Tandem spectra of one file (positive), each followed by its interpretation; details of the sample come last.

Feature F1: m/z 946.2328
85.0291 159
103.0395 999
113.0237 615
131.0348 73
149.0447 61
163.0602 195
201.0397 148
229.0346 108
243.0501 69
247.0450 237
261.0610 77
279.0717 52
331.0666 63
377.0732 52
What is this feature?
Low-mass fragments fit 113.0237 C5H5O3+, 103.0395 C4H7O3+, 85.0291 C4H5O2+. RT = 4.7 min

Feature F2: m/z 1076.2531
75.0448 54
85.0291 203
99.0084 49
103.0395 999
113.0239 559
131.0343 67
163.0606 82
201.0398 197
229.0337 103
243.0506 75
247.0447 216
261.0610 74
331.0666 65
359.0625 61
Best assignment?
Low-mass fragments fit 113.0239 C5H5O3+, 103.0395 C4H7O3+, 85.0291 C4H5O2+, 75.0448 C3H7O2+. RT = 4.8 min

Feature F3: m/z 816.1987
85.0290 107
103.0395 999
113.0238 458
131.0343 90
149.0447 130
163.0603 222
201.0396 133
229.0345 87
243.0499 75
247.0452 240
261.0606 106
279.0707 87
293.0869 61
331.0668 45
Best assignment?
Ion formula probably C37H38NO20+. Confidence 0.60. RT = 4.5 min.
Peak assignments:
- 85.0290 C4H5O2+
- 103.0395 C4H7O3+
- 113.0238 C5H5O3+
- 131.0343 C5H7O4+
- 149.0447 C5H9O5+
- 163.0603 C6H11O5+
- 201.0396 C8H9O6+
- 229.0345 C9H9O7+
- 247.0452 C9H11O8+
- 261.0606 C10H13O8+
- 293.0869 C11H17O9+
- 331.0668 C13H15O10+

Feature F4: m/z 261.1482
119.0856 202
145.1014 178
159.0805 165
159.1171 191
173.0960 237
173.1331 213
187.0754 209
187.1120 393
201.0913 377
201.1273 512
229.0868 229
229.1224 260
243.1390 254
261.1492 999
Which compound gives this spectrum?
Composition C16H21O3+; not identified further. Confidence 1.00. RT = 4.9 min.
Peak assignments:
- 119.0856 C9H11+
- 145.1014 C11H13+
- 159.0805 C11H11O+
- 159.1171 C12H15+
- 173.0960 C12H13O+
- 173.1331 C13H17+
- 187.0754 C12H11O2+
- 187.1120 C13H15O+
- 201.0913 C13H13O2+
- 229.1224 C15H17O2+
- 243.1390 C16H19O2+
- 261.1492 C16H21O3+ precursor

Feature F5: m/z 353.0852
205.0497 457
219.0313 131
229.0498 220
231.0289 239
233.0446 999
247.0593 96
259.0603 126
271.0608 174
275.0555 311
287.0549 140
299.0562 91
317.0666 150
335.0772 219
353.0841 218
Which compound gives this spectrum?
Likely formula C16H16O9 ([M+H]+, ion C16H17O9+). Confidence 0.84. RT = 3.0 min.
Peak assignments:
- 205.0497 C11H9O4+
- 229.0498 C13H9O4+
- 231.0289 C12H7O5+
- 233.0446 C12H9O5+
- 259.0603 C14H11O5+
- 271.0608 C15H11O5+
- 275.0555 C14H11O6+
- 299.0562 C16H11O6+
- 317.0666 C16H13O7+
- 335.0772 C16H15O8+

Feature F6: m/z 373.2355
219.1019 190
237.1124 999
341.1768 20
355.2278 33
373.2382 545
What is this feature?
Likely formula C23H32O4 ([M+H]+, ion C23H33O4+). Confidence 0.77. RT = 5.2 min.
Peak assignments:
- 219.1019 C13H15O3+
- 237.1124 C13H17O4+
- 373.2382 C23H33O4+ precursor

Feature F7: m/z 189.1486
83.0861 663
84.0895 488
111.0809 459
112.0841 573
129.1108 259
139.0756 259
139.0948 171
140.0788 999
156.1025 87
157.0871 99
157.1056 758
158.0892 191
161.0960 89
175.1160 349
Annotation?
Composition C10H21O3+; not identified further. This ion alone may not settle the call. Much of the strong signal is not assigned to this ion. RT = 3.4 min

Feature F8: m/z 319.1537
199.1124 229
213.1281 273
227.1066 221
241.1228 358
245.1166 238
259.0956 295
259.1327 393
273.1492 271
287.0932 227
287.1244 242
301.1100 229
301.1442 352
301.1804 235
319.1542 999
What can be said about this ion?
Composition C18H23O5+; not identified further. Confidence 1.00. RT = 4.4 min.
Peak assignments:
- 199.1124 C14H15O+
- 213.1281 C15H17O+
- 241.1228 C16H17O2+
- 273.1492 C17H21O3+
- 301.1442 C18H21O4+
- 319.1542 C18H23O5+ precursor

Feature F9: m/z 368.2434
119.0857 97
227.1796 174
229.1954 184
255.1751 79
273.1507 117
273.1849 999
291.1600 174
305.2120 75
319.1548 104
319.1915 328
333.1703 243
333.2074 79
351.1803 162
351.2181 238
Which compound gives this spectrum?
Likely formula C20H30O5 ([M+NH4]+, ion C20H34NO5+). RT = 4.9 min

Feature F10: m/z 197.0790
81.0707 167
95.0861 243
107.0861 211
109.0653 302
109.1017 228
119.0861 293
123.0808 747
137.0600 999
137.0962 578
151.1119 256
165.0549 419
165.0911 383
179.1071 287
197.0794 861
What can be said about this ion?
Ion formula probably C8H14NaO4+. This spectrum alone may not be enough to confirm it. Confidence 0.73. RT = 4.0 min.
Peak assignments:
- 81.0707 C6H9+
- 95.0861 C7H11+
- 109.0653 C7H9O+
- 123.0808 C8H11O+
- 137.0600 C8H9O2+
- 197.0794 C8H14NaO4+ precursor

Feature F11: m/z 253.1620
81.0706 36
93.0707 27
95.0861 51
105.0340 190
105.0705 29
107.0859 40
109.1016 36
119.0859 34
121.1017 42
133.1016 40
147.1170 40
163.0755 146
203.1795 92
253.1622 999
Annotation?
Low-mass fragments fit 147.1170 C11H15+, 133.1016 C10H13+, 121.1017 C9H13+, 119.0859 C9H11+, 109.1016 C8H13+, 107.0859 C8H11+, 105.0705 C8H9+, 95.0861 C7H11+, 93.0707 C7H9+, 81.0706 C6H9+. RT = 5.2 min

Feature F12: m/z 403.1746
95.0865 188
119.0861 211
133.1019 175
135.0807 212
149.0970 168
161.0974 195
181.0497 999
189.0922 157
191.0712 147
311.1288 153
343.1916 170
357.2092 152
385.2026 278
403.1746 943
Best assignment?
Ranked ion formulas (unconfirmed): C22H27O7+ 0.65. Top candidate: [M+H]+ of C22H26O7. Assuming C22H27O7+: fragment formulas: 311.1288 C19H19O4+, 191.0712 C11H11O3+, 189.0922 C12H13O2+, 181.0497 C9H9O4+, 161.0974 C11H13O+, 149.0970 C10H13O+, 135.0807 C9H11O+, 133.1019 C10H13+, 119.0861 C9H11+, 95.0865 C7H11+. RT = 4.5 min

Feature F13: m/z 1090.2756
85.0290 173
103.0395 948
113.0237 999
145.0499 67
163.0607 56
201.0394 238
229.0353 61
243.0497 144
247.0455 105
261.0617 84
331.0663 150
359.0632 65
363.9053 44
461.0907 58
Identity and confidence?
Low-mass fragments fit 113.0237 C5H5O3+, 103.0395 C4H7O3+, 85.0290 C4H5O2+. RT = 5.1 min

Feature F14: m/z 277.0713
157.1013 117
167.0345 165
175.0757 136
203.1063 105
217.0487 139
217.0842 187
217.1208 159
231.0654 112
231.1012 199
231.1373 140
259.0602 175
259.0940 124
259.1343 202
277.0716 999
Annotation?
Ion formula probably C14H13O6+. RT = 3.6 min

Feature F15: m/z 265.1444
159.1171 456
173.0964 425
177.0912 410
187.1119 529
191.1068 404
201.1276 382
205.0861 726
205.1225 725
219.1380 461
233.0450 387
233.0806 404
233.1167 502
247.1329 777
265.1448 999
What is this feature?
Composition C15H21O4+; not identified further. Confidence 1.00. RT = 4.0 min.
Peak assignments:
- 159.1171 C12H15+
- 173.0964 C12H13O+
- 177.0912 C11H13O2+
- 187.1119 C13H15O+
- 191.1068 C12H15O2+
- 201.1276 C14H17O+
- 205.0861 C12H13O3+
- 205.1225 C13H17O2+
- 219.1380 C14H19O2+
- 265.1448 C15H21O4+ precursor

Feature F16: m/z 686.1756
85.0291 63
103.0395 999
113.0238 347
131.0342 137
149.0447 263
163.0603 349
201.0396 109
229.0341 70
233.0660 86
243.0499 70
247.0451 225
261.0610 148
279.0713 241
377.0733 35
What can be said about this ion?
Low-mass fragments fit 113.0238 C5H5O3+, 103.0395 C4H7O3+, 85.0291 C4H5O2+. RT = 4.2 min

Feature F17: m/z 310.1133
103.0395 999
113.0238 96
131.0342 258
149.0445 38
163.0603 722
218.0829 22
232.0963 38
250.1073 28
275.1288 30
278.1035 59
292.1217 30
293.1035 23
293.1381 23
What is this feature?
Likely formula C11H16O9 ([M+NH4]+, ion C11H20NO9+). Confidence 0.87. RT = 3.4 min.
Peak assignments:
- 103.0395 C4H7O3+
- 113.0238 C5H5O3+
- 131.0342 C5H7O4+
- 163.0603 C6H11O5+

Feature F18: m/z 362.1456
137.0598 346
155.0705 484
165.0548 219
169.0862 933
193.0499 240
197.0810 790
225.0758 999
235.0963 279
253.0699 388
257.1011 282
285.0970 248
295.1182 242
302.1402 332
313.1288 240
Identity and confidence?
Ranked ion formulas (unconfirmed): C15H24NO9+ 0.20. RT = 4.3 min

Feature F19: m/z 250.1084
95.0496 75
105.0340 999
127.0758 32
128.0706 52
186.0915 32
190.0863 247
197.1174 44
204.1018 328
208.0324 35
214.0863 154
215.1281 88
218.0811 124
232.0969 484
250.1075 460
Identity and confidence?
Ion formula probably C13H16NO4+. Confidence 0.67. RT = 3.2 min.
Peak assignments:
- 95.0496 C6H7O+
- 105.0340 C7H5O+
- 128.0706 C6H10NO2+
- 190.0863 C11H12NO2+
- 214.0863 C13H12NO2+
- 232.0969 C13H14NO3+
- 250.1075 C13H16NO4+ precursor

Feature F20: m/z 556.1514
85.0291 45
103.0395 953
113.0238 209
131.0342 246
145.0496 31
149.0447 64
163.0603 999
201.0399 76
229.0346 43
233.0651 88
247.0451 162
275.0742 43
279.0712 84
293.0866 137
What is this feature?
Low-mass fragments fit 113.0238 C5H5O3+, 103.0395 C4H7O3+. RT = 3.9 min

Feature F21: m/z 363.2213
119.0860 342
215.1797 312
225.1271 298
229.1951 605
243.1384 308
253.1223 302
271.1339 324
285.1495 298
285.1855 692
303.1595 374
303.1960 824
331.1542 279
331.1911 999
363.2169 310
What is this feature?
Low-mass fragments fit 119.0860 C9H11+. RT = 5.1 min

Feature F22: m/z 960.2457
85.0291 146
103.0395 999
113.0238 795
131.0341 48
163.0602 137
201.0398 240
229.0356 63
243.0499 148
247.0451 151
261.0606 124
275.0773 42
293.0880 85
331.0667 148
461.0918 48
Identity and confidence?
Ion formula probably C36H50NO29+. Confidence 0.64. RT = 5.0 min.
Peak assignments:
- 85.0291 C4H5O2+
- 103.0395 C4H7O3+
- 113.0238 C5H5O3+
- 131.0341 C5H7O4+
- 163.0602 C6H11O5+
- 201.0398 C8H9O6+
- 229.0356 C9H9O7+
- 247.0451 C9H11O8+
- 261.0606 C10H13O8+
- 275.0773 C11H15O8+
- 293.0880 C11H17O9+
- 331.0667 C13H15O10+
Structure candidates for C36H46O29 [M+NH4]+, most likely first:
- COC(=O)CC(OC(=O)CC(OC(=O)CC(O)C(=O)OC(CC(=O)OC(CC(=O)OC)C(=O)OC)C(=O)OC(CC(=O)OC)C(=O)OC)C(=O)OC(CC(=O)OC)C(=O)OC)C(=O)OC, p=30%
- not listed, p=70%

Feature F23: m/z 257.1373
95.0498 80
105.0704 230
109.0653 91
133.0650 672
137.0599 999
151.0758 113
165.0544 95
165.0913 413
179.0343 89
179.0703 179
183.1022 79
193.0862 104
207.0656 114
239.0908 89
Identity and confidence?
Likely formula C13H20O5 ([M+H]+, ion C13H21O5+). Confidence 0.80. RT = 3.0 min.
Peak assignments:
- 95.0498 C6H7O+
- 105.0704 C8H9+
- 109.0653 C7H9O+
- 133.0650 C9H9O+
- 137.0599 C8H9O2+
- 151.0758 C9H11O2+
- 165.0913 C10H13O2+
- 179.0703 C10H11O3+
- 183.1022 C10H15O3+
- 193.0862 C11H13O3+

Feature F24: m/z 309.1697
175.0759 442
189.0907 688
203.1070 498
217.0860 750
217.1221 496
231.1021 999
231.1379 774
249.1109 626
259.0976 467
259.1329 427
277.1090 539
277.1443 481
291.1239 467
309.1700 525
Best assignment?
Composition C17H25O5+; not identified further. This scan alone may not settle the call. Confidence 0.94. RT = 4.4 min.
Peak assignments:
- 175.0759 C11H11O2+
- 203.1070 C13H15O2+
- 231.1021 C14H15O3+
- 259.1329 C16H19O3+
- 277.1443 C16H21O4+
- 309.1700 C17H25O5+ precursor

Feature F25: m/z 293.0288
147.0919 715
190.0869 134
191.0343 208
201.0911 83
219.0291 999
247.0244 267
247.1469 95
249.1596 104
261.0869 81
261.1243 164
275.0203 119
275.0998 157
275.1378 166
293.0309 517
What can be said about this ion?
Likely formula C13H8O8 ([M+H]+, ion C13H9O8+). Confidence 0.75. RT = 3.0 min.
Peak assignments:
- 191.0343 C10H7O4+
- 219.0291 C11H7O5+
- 247.0244 C12H7O6+
- 275.0203 C13H7O7+
- 293.0309 C13H9O8+ precursor

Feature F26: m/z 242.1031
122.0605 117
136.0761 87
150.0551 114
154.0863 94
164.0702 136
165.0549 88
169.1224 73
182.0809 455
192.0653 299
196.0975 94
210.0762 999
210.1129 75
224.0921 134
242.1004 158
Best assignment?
Likely formula C11H15NO5 ([M+H]+, ion C11H16NO5+). Confidence 0.86. RT = 3.1 min.
Peak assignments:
- 122.0605 C7H8NO+
- 136.0761 C8H10NO+
- 150.0551 C8H8NO2+
- 154.0863 C8H12NO2+
- 165.0549 C9H9O3+
- 196.0975 C10H14NO3+
- 210.0762 C10H12NO4+
- 224.0921 C11H14NO4+

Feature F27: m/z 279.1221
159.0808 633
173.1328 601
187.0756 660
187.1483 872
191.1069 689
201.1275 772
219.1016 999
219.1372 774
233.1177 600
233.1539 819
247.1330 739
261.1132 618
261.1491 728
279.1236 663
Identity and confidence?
Composition C15H19O5+; not identified further. This scan alone may not settle the call. Confidence 0.96. RT = 4.5 min.
Peak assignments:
- 159.0808 C11H11O+
- 173.1328 C13H17+
- 187.0756 C12H11O2+
- 191.1069 C12H15O2+
- 201.1275 C14H17O+
- 219.1016 C13H15O3+
- 233.1177 C14H17O3+
- 261.1132 C15H17O4+
- 279.1236 C15H19O5+ precursor

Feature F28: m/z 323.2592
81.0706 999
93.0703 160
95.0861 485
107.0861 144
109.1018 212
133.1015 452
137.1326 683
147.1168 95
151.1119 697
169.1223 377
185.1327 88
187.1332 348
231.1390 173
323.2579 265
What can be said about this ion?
Likely formula C20H34O3 ([M+H]+, ion C20H35O3+). Class: Prenol lipids. Confidence 0.74. RT = 5.5 min.
Peak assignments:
- 81.0706 C6H9+
- 93.0703 C7H9+
- 95.0861 C7H11+
- 107.0861 C8H11+
- 109.1018 C8H13+
- 133.1015 C10H13+
- 137.1326 C10H17+
- 147.1168 C11H15+
- 151.1119 C10H15O+
- 169.1223 C10H17O2+
- 187.1332 C10H19O3+
- 323.2579 C20H35O3+ precursor

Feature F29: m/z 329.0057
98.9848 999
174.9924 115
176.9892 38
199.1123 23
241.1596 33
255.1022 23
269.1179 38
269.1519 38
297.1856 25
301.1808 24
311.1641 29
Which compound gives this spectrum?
Ranked ion formulas (unconfirmed): C12H10O9P+ 0.17. RT = 5.2 min

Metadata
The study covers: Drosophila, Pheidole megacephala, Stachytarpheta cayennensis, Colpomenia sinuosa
Mass spectrometer: Q Exactive
Sample metadata: method: C18 reverse phase, positive mode, Q Exactive; latitude and longitude as deposited: 21.62 N, 158.01 W; material: seawater dissolved organic matter; extract: methanol (100%)
Dataset: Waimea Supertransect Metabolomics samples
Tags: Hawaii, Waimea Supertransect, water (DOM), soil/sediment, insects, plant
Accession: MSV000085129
